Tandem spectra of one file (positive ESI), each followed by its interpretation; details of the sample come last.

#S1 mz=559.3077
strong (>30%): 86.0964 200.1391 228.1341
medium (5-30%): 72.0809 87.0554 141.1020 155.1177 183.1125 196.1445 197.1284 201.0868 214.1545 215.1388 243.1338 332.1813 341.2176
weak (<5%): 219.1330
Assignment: Ion C24H43N6O9+, likely [M+H]+ of C24H42N6O9; structure open. (p = 0.89). Eluted at 164 s.
Assigned peaks: 72.0809: C4H10N+; 86.0964: C5H12N+; 87.0554: C3H7N2O+; 141.1020: C7H13N2O+; 155.1177: C8H15N2O+; 183.1125: C9H15N2O2+; 196.1445: C10H18N3O+; 197.1284: C10H17N2O2+; 200.1391: C9H18N3O2+; 201.0868: C8H13N2O4+; 214.1545: C10H20N3O2+; 215.1388: C10H19N2O3+; 219.1330: C9H19N2O4+; 228.1341: C10H18N3O3+; 243.1338: C11H19N2O4+; 332.1813: C14H26N3O6+

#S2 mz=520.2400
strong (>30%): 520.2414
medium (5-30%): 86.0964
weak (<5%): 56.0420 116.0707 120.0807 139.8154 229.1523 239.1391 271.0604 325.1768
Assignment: [M+Na]+ of C27H35N3O6; probably Di-feruloyl-spermidine, COc1cc(C=CC(=O)NCCCCNCCCNC(=O)C=Cc2ccc(O)c(OC)c2)ccc1O or a near isomer. This ion alone may not settle the call. (p = 0.84). Eluted at 187 s.
Assigned peaks: 86.0964: C5H12N+; 116.0707: C5H10NO2+; 120.0807: C8H10N+; 229.1523: C9H22N2NaO3+; 239.1391: C12H19N2O3+; 271.0604: C15H11O5+; 325.1768: C19H26NaO3+ loss of C8H9N3O3; 520.2414: C27H35N3NaO6+ (precursor)

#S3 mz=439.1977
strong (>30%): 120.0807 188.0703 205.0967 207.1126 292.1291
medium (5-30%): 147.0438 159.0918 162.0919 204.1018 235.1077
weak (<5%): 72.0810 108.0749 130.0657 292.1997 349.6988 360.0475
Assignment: [M+H]+ of C23H26N4O5; a weak lead is NC(CO)C(=O)NC(Cc1ccccc1)C(=O)NC(Cc1c[nH]c2ccccc12)C(=O)O or something close to it. (p = 0.70). Eluted at 194 s.
Assigned peaks: 72.0810: C4H10N+; 120.0807: C8H10N+; 130.0657: C9H8N+; 147.0438: C9H7O2+; 159.0918: C10H11N2+; 162.0919: C10H12NO+; 188.0703: C11H10NO2+; 204.1018: C12H14NO2+; 205.0967: C11H13N2O2+; 207.1126: C11H15N2O2+; 235.1077: C12H15N2O3+; 292.1291: C14H18N3O4+ loss of C9H9NO
Structure candidates for C23H26N4O5 [M+H]+, most likely first: NC(CO)C(=O)NC(Cc1ccccc1)C(=O)NC(Cc1c[nH]c2ccccc12)C(=O)O (0.70); other (0.30)

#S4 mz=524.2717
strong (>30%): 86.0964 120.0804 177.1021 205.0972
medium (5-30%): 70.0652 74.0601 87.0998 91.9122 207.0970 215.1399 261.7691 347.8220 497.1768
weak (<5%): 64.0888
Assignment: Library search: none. No formula scored well. Fragments with one fitting formula: 120.0804 C8H10N+, 86.0964 C5H12N+, 74.0601 C3H8NO+, 70.0652 C4H8N+. Eluted at 168 s.

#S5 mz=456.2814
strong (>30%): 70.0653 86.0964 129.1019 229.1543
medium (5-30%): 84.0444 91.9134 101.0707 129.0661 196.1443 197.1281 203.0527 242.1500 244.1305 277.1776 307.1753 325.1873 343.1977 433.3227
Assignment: Ion C21H38N5O6+, likely [M+H]+ of C21H37N5O6; structure open. (p = 0.81). Eluted at 180 s.
Assigned peaks: 70.0653: C4H8N+; 84.0444: C4H6NO+; 86.0964: C5H12N+; 101.0707: C4H9N2O+; 129.0661: C5H9N2O2+; 129.1019: C6H13N2O+; 196.1443: C10H18N3O+; 197.1281: C10H17N2O2+; 203.0527: C6H9N3O5+•; 229.1543: C11H21N2O3+; 242.1500: C11H20N3O3+; 277.1776: C15H23N3O2+•; 307.1753: C15H23N4O3+ loss of C6H15NO3; 325.1873: C15H25N4O4+ loss of C6H13NO2; 343.1977: C15H27N4O5+ loss of C6H11NO

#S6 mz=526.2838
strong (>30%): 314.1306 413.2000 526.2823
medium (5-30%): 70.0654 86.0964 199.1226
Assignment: Ion formula probably C28H40N5O3S+. (p = 0.53). Eluted at 165 s.
Assigned peaks: 70.0654: C4H8N+; 86.0964: C5H12N+; 199.1226: C13H15N2+; 413.2000: C22H29N4O2S+ loss of C6H11NO; 526.2823: C28H40N5O3S+ (precursor)
Structure candidates for C28H39N5O3S [M+H]+, most likely first: CCc1ccc(N(C(=O)c2snc(C(=O)NC3CCCCC3)c2N)C(CC)C(=O)NC2CCCC2)cc1 (0.33); other (0.67)

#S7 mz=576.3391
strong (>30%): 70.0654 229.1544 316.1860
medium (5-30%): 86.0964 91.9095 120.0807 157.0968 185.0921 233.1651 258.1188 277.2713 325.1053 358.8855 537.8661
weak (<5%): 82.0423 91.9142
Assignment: [M+H]+ of C29H45N5O7; a weak lead is CCC(C)C(NC(=O)C(CO)NC(=O)C1CCCN1C(=O)C(CC(C)C)NC(=O)C(N)Cc1ccccc1)C(=O)O or something close to it. (p = 0.51). Eluted at 199 s.
Assigned peaks: 70.0654: C4H8N+; 86.0964: C5H12N+; 120.0807: C8H10N+; 157.0968: C7H13N2O2+; 185.0921: C8H13N2O3+; 229.1544: C11H21N2O3+; 233.1651: C14H21N2O+; 258.1188: C9H16N5O4+; 316.1860: C14H26N3O5+

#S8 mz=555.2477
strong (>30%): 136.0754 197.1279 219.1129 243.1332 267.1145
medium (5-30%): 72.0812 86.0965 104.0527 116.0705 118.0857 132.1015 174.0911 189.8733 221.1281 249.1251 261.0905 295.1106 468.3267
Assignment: Ion formula probably C25H39N4O8S+. (p = 0.84). Eluted at 182 s.
Assigned peaks: 72.0812: C4H10N+; 86.0965: C5H12N+; 104.0527: C4H10NS+; 116.0705: C5H10NO2+; 118.0857: C5H12NO2+; 132.1015: C6H14NO2+; 136.0754: C8H10NO+; 174.0911: C11H12NO+; 197.1279: C10H17N2O2+; 219.1129: C12H15N2O2+; 221.1281: C12H17N2O2+; 243.1332: C11H19N2O4+

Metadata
Organism: Mus musculus
Instrument: Q Exactive
Material: stool
Time: post stress
Extract: methanol-water (1:1)
Treatment: MV
Strain: C57BL/6N
Latitude and longitude as deposited: 42.06 N, 87.67 W
Sleep: ad libitum
Method: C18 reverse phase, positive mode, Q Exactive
Title: ONR Primary - Stool
Repository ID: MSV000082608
